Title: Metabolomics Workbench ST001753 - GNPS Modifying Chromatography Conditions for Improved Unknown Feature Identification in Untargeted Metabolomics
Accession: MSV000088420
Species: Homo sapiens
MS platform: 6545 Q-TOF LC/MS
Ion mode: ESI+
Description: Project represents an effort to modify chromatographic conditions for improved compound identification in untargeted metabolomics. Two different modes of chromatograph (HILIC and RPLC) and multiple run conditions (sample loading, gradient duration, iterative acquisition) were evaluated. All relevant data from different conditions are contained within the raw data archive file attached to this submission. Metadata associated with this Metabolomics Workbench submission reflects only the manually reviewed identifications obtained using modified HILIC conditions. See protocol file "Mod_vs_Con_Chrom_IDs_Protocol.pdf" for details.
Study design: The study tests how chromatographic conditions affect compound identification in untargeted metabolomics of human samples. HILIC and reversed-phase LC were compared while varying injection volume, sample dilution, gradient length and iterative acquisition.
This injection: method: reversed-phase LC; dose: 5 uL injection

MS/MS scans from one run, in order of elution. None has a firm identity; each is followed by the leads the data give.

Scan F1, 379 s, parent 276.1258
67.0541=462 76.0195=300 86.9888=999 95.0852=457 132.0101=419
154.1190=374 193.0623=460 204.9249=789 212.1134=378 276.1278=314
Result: By mass alone: 95.0852 C7H11+, 67.0541 C5H7+.

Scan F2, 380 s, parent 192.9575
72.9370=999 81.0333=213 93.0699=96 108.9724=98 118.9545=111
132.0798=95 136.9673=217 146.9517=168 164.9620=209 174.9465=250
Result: Likely inorganic or metal-containing ion. Estimated probability 0.80.

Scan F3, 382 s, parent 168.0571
42.0345=101[C2H4N+ (loss of C7H7Cl)] 56.0503=423[C3H6N+ (loss of C6H5Cl)] 94.9426=95 115.0540=999 116.0620=696[C9H8+•]
132.0797=142[C9H10N+ (loss of HCl)] 133.0875=196 151.0290=190 153.0328=121[C8H8ClN+•] 168.0565=777[C9H11ClN+ precursor]
Result: Tentative composition C9H11ClN+. This spectrum alone may not be enough to confirm it. Estimated probability 0.84.

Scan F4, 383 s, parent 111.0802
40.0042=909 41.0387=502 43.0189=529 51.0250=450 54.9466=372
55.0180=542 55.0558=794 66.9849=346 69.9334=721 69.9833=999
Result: Tentative composition C7H11O+. This spectrum alone may not be enough to confirm it. Much of the strong signal is not assigned to this ion.

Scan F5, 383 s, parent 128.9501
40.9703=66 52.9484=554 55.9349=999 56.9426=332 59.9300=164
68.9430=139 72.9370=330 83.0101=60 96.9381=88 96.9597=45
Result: Likely inorganic or metal-containing ion. Estimated probability 0.80.

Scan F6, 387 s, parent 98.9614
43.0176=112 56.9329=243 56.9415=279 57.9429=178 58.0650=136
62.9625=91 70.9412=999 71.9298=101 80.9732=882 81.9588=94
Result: Likely inorganic or metal-containing ion. Estimated probability 0.80.

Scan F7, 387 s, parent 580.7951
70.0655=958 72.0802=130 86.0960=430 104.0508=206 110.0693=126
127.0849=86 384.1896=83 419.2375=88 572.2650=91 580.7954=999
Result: By mass alone: 86.0960 C5H12N+, 72.0802 C4H10N+, 70.0655 C4H8N+. Possible markers: 86.0960 (leucine or isoleucine immonium), 70.0655 (proline immonium).

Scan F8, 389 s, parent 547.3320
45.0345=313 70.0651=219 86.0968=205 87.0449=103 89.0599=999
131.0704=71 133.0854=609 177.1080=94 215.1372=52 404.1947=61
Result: By mass alone: 131.0704 C6H11O3+, 89.0599 C4H9O2+, 86.0968 C5H12N+, 70.0651 C4H8N+. Possible markers: 89.0599 (polyethylene glycol unit), 86.0968 (leucine or isoleucine immonium), 70.0651 (proline immonium).
